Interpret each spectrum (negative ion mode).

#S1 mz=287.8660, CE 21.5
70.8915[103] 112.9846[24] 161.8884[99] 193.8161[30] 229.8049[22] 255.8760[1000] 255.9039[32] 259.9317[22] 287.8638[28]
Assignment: Reads as inorganic or metal-containing ion. This scan alone may not settle the call. Eluted at 28.2 min.

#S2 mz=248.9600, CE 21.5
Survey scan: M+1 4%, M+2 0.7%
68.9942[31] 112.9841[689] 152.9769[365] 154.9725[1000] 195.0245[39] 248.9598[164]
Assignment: Reads as inorganic or metal-containing ion. Eluted at 28.3 min.

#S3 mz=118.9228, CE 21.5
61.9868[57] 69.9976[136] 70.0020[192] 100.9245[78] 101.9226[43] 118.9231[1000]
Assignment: Reads as inorganic or metal-containing ion. This scan alone may not settle the call. The spectrum may be mixed. Eluted at 28.2 min.

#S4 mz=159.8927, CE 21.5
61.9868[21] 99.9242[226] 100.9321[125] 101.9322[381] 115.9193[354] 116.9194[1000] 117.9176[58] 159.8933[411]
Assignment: Reads as inorganic or metal-containing ion. The spectrum may be mixed. Eluted at 28.2 min.

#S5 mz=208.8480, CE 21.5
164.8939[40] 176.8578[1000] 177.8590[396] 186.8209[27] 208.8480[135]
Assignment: Reads as inorganic or metal-containing ion. Eluted at 28.3 min.

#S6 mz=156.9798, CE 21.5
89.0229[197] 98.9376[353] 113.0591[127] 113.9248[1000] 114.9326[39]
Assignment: Reads as inorganic or metal-containing ion. The spectrum may be mixed. Eluted at 28.3 min.

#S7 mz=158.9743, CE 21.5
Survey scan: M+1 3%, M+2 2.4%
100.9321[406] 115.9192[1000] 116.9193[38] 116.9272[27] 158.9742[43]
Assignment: Reads as inorganic or metal-containing ion. Eluted at 28.3 min.

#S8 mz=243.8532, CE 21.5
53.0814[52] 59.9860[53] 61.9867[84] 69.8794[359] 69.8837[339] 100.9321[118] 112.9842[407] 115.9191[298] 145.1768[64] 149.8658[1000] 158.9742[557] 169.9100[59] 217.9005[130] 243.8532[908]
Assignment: Reads as inorganic or metal-containing ion. Eluted at 28.3 min.

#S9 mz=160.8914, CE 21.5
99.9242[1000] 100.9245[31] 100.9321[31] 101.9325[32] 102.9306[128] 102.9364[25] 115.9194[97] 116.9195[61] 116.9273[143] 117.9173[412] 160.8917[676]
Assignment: Reads as inorganic or metal-containing ion. The spectrum may be mixed. Eluted at 28.2 min.

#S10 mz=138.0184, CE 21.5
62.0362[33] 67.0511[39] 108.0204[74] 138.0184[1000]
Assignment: Reads as inorganic or metal-containing ion. This scan alone may not settle the call. Eluted at 28.3 min.

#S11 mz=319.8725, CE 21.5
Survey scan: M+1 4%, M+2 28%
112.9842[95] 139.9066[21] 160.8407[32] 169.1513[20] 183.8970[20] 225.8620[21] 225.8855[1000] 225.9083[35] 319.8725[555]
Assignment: Reads as inorganic or metal-containing ion. Eluted at 28.3 min.

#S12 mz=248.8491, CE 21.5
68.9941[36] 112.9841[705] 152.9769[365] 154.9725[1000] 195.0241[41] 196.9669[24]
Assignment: Reads as inorganic or metal-containing ion. The spectrum may be mixed. Eluted at 28.3 min.

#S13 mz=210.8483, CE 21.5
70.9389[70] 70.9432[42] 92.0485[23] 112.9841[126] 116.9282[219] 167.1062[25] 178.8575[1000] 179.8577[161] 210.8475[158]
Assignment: Reads as inorganic or metal-containing ion. The spectrum may be mixed. Eluted at 28.3 min.

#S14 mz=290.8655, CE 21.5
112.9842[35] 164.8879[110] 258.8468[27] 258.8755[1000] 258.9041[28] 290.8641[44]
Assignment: Reads as inorganic or metal-containing ion. This scan alone may not settle the call. Eluted at 28.3 min.

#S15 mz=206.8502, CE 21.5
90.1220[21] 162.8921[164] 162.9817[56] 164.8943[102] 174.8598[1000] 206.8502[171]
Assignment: Reads as inorganic or metal-containing ion. The spectrum may be mixed. Eluted at 28.3 min.

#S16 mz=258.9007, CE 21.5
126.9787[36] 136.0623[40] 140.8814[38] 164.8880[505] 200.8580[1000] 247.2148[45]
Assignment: Reads as inorganic or metal-containing ion. Eluted at 28.3 min.

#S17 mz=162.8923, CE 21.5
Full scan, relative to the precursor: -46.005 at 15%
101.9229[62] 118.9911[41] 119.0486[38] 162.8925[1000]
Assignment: Reads as inorganic or metal-containing ion. This scan alone may not settle the call. Eluted at 28.3 min.

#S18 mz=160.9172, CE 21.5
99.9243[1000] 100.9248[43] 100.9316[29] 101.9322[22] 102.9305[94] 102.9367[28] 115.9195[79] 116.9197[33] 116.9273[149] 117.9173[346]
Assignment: Reads as inorganic or metal-containing ion. The spectrum may be mixed. Eluted at 28.3 min.

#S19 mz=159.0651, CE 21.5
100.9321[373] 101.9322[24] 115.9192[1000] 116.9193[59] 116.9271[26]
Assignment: Reads as inorganic or metal-containing ion. The spectrum may be mixed. Eluted at 28.3 min.

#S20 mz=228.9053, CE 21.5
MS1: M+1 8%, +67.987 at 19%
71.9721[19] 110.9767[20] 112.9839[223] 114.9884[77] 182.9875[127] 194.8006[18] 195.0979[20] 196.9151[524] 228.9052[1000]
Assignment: Reads as inorganic or metal-containing ion. Eluted at 28.3 min.

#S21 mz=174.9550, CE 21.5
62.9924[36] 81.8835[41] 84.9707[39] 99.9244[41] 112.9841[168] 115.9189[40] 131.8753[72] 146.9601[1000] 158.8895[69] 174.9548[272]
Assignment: Reads as inorganic or metal-containing ion. This scan alone may not settle the call. Eluted at 28.3 min.

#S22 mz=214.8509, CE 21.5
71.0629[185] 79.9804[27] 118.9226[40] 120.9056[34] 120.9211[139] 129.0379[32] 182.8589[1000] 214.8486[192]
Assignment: Reads as inorganic or metal-containing ion. This scan alone may not settle the call. The spectrum may be mixed. Eluted at 28.2 min.

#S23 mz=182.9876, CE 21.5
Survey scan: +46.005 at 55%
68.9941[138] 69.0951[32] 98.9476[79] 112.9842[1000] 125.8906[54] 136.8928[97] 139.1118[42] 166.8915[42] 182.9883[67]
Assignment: Reads as inorganic or metal-containing ion. Eluted at 28.3 min.

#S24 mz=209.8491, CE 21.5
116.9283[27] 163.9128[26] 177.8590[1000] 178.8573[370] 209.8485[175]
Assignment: Reads as inorganic or metal-containing ion. This scan alone may not settle the call. Eluted at 28.3 min.

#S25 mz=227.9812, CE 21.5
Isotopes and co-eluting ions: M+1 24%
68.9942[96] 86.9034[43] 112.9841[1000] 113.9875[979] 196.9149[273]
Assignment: Reads as inorganic or metal-containing ion. Eluted at 28.3 min.

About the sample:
Organism or sample type: Solanum lycopersicum
Acquired on: Thermo Q Exactive Plus Orbitrap
Preparation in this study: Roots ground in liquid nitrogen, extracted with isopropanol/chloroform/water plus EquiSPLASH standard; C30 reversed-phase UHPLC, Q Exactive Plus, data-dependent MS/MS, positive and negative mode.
Treatment: control (no waterlogging)
Extract: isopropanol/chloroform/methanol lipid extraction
Material: roots
Method: C30 reversed phase, negative mode
Strain: Moneymaker
Title: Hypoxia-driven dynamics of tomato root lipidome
